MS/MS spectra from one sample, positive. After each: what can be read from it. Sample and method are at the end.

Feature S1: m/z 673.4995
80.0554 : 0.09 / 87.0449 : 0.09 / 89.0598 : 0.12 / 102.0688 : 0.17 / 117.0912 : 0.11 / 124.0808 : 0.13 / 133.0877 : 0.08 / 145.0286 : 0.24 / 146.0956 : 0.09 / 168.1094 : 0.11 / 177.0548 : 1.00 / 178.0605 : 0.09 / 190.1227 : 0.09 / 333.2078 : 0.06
Small ions: 89.0598 C4H9O2+, 87.0449 C4H7O2+. Elutes at 6.8 min.

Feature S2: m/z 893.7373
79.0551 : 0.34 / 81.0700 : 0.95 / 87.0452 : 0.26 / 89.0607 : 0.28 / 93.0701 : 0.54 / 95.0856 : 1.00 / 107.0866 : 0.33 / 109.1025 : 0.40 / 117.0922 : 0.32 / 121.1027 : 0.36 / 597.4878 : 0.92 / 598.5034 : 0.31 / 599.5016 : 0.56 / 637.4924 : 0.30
The ion is C57H98NO6+. Likely class: Glycerolipids. What was isolated is the M+1 isotope of that ion. (p = 0.94). Elutes at 6.8 min.

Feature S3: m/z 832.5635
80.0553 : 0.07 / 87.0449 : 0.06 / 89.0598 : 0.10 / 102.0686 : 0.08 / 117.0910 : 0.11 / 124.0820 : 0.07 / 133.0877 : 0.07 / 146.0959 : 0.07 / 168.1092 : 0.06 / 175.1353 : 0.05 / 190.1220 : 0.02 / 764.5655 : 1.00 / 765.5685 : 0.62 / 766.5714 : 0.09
Small ions: 146.0959 C10H12N+, 89.0598 C4H9O2+, 87.0449 C4H7O2+. Elutes at 6.8 min.

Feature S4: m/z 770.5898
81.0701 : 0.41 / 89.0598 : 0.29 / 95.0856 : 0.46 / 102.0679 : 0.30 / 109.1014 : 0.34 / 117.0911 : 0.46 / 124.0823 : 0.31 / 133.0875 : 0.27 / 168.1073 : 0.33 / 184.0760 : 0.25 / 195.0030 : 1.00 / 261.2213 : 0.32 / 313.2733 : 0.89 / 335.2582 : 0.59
Small ions: 109.1014 C8H13+, 95.0856 C7H11+, 89.0598 C4H9O2+, 81.0701 C6H9+. Possible markers: 89.0598 (polyethylene glycol unit). Elutes at 6.8 min.

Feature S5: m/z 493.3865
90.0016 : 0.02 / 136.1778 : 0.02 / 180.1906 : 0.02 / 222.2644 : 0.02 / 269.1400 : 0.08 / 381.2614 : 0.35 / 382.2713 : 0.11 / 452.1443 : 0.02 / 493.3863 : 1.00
Ion C28H54NaO5+, likely [M+Na]+ of C28H54O5; structure open. (p = 0.82). Elutes at 6.8 min.
Possible structures for C28H54O5 [M+Na]+ (probability): 2-ethylhexyl 6-[6-(2-ethylhexoxy)-6-oxohexoxy]hexanoate, CCCCC(CC)COC(=O)CCCCCOCCCCCC(=O)OCC(CC)CCCC (21%); CCCCC(CC)COC(=O)CC(OCC(CC)CCCC)C(=O)OCC(CC)CCCC (in silico) (3%); other (76%)
Annotated peaks: 493.3863: precursor; 381.2614: C20H38NaO5+ loss of C8H16

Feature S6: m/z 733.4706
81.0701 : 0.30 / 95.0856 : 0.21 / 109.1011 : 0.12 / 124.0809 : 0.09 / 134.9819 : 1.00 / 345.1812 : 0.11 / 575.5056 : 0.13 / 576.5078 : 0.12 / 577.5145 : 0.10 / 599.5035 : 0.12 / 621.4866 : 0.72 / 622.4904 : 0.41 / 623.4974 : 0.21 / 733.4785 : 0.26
Small ions: 109.1011 C8H13+, 95.0856 C7H11+, 81.0701 C6H9+. Elutes at 6.8 min.

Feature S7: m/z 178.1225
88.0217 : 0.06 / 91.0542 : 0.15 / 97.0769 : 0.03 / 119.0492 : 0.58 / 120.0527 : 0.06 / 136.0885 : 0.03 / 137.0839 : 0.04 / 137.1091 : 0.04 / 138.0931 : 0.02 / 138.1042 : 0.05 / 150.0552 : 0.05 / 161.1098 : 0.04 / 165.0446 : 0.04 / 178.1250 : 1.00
Tentative formulas, best first: C11H16NO+ (56% of fragment height). If right, neutral C11H15NO, [M+H]+. If C11H16NO+: fragment formulas: 119.0492 C8H7O+, 91.0542 C7H7+. Neutral losses: C3H9N to 119.0492. Elutes at 6.9 min.

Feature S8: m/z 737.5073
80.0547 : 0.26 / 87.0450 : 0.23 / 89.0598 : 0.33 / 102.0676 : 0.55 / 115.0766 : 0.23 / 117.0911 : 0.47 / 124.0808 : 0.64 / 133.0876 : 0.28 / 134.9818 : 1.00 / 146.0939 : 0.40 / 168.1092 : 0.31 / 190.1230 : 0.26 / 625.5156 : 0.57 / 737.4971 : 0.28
Tentative composition C40H75NaO8P+. This ion alone may not settle the call. (p = 0.69). Elutes at 6.9 min.
Annotated peaks: 134.9818: CH5NaO4P+; 117.0911: C6H13O2+; 87.0450: C4H7O2+

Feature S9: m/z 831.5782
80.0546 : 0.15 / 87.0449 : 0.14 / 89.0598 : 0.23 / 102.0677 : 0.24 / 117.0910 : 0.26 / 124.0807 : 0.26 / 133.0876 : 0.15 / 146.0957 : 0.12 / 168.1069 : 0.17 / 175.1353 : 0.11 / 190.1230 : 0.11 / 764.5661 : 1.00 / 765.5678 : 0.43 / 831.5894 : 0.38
Small ions: 146.0957 C10H12N+, 89.0598 C4H9O2+, 87.0449 C4H7O2+. Possible markers: 89.0598 (polyethylene glycol unit). Elutes at 6.9 min.

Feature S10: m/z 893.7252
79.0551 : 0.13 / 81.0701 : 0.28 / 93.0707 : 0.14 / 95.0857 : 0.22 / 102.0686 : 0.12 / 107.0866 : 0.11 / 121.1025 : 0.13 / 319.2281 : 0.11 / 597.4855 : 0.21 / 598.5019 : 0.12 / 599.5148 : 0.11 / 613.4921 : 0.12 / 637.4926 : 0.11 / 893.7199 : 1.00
Small ions: 107.0866 C8H11+, 95.0857 C7H11+, 93.0707 C7H9+, 81.0701 C6H9+, 79.0551 C6H7+. Elutes at 6.9 min.

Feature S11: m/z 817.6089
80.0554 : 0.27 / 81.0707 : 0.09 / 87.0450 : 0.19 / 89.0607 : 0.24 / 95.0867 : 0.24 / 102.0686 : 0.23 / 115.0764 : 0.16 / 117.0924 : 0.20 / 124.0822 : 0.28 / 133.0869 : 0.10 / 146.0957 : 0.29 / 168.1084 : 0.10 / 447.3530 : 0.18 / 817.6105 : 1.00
Small ions: 146.0957 C10H12N+, 133.0869 C6H13O3+, 115.0764 C6H11O2+, 89.0607 C4H9O2+, 87.0450 C4H7O2+, 81.0707 C6H9+. Possible markers: 133.0869 (polyethylene glycol unit), 89.0607 (polyethylene glycol unit). Elutes at 6.9 min.

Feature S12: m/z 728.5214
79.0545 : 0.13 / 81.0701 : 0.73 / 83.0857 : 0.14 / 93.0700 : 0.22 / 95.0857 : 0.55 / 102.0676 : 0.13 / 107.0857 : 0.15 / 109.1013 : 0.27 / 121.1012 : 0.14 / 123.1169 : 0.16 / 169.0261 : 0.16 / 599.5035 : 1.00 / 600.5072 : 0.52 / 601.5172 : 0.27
[M+NH4]+ of C40H71O8P; probably CCCCCC=CCC=CCCCCCCCC(=O)OCC(COP(=O)(O)OC)OC(=O)CCCCCCCC=CCC=CCCCCC or a near isomer. (p = 0.71). Elutes at 6.9 min.
Possible structures for C40H71O8P [M+NH4]+ (probability): CCCCCC=CCC=CCCCCCCCC(=O)OCC(COP(=O)(O)OC)OC(=O)CCCCCCCC=CCC=CCCCCC (71%); CCC=CCC=CCC=CCCCCCCCCCC(=O)OC(COC(=O)CCCCCCCC=CCCCCCC)COP(=O)(O)OC (3%); other (26%)
Annotated peaks: 601.5172: C39H69O4+ loss of CH6NO4P; 599.5035: C39H67O4+ loss of CH8NO4P; 169.0261: C4H10O5P+; 123.1169: C9H15+; 121.1012: C9H13+; 109.1013: C8H13+; 107.0857: C8H11+; 95.0857: C7H11+; 93.0700: C7H9+; 83.0857: C6H11+; 81.0701: C6H9+; 79.0545: C6H7+

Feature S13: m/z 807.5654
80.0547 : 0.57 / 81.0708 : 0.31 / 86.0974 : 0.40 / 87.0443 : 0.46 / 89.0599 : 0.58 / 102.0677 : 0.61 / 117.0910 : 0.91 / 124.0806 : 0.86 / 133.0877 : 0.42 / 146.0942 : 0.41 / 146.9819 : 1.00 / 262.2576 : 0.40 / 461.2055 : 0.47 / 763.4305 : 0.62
Small ions: 89.0599 C4H9O2+, 87.0443 C4H7O2+, 86.0974 C5H12N+, 81.0708 C6H9+. Possible markers: 89.0599 (polyethylene glycol unit), 86.0974 (leucine or isoleucine immonium). Elutes at 6.9 min.

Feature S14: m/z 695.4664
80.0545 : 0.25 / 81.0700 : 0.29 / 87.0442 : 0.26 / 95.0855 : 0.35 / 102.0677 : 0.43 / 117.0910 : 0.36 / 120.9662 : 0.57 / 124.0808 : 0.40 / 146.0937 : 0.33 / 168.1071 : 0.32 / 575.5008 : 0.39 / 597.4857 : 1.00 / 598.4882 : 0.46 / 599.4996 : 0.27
Ion C37H69NaO8P+, likely [M+Na]+ of C37H69O8P; structure open. Likely class: Glycerophospholipids. (p = 0.86). Elutes at 7.0 min.
Annotated peaks: 599.4996: C37H68NaO4+ loss of HO4P; 597.4857: C37H66NaO4+ loss of H3PO4; 575.5008: C35H68NaO4+ loss of C2HO4P; 117.0910: C6H13O2+; 95.0855: C7H11+; 87.0442: C4H7O2+; 81.0700: C6H9+

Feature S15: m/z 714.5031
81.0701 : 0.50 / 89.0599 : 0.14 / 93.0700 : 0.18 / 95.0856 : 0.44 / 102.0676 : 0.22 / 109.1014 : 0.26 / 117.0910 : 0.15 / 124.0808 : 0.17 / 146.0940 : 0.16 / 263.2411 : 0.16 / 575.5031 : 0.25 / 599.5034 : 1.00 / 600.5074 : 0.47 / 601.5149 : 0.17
Tentative composition C39H73NO8P+. Likely class: Glycerophospholipids. A better scan would help confirm this. (p = 0.87). Elutes at 7.0 min.
Annotated peaks: 575.5031: C37H67O4+ loss of C2H6NO4P; 117.0910: C6H13O2+; 109.1014: C8H13+; 95.0856: C7H11+; 93.0700: C7H9+; 81.0701: C6H9+

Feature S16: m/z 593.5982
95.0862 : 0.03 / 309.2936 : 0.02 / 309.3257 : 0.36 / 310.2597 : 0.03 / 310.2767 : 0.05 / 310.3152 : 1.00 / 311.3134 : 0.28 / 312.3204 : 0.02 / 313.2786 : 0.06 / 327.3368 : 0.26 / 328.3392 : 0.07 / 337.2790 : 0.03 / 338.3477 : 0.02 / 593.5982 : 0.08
Tentative composition C38H77N2O2+. This spectrum alone may not be enough to confirm it. Much of the strong signal is not assigned to this ion. Elutes at 7.0 min.

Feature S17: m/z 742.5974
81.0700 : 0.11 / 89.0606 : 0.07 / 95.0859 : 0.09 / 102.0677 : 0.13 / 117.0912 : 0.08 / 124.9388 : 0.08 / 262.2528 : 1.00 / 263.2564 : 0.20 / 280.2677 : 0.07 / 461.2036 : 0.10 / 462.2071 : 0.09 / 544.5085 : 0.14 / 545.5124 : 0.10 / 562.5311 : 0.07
Small ions: 95.0859 C7H11+, 89.0606 C4H9O2+, 81.0700 C6H9+. Elutes at 7.0 min.

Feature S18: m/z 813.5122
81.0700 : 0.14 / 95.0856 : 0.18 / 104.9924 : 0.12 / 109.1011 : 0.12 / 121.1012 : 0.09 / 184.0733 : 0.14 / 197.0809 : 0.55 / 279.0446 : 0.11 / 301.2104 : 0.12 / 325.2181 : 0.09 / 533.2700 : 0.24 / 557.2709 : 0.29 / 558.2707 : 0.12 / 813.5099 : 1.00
Small ions: 121.1012 C9H13+, 109.1011 C8H13+, 95.0856 C7H11+, 81.0700 C6H9+. Elutes at 7.0 min.

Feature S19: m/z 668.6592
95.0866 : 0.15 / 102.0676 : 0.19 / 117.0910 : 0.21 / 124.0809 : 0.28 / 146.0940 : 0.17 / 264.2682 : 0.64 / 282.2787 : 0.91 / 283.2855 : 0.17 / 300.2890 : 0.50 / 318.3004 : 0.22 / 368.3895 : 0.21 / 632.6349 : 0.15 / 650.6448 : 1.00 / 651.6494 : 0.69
Probably Cer 42:0;O3, C42H85NO4, as [M+H]+. (p = 0.73). Elutes at 7.0 min.
Annotated peaks: 650.6448: C42H84NO3+ loss of H2O; 632.6349: C42H82NO2+ loss of 2 H2O; 368.3895: C24H50NO+; 318.3004: C18H40NO3+; 300.2890: C18H38NO2+; 282.2787: C18H36NO+; 264.2682: C18H34N+; 117.0910: C6H13O2+; 95.0866: C7H11+

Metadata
Species: Zea mays with Bacillus subtilis
MS platform: Q-Exactive
Preparation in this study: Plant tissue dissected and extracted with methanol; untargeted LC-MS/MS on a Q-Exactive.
Run details: treatment: Bacillus subtilis inoculation; material: corn plant tissue; extract: methanol
Study: Corn-Bacillus Interaction V
Accession: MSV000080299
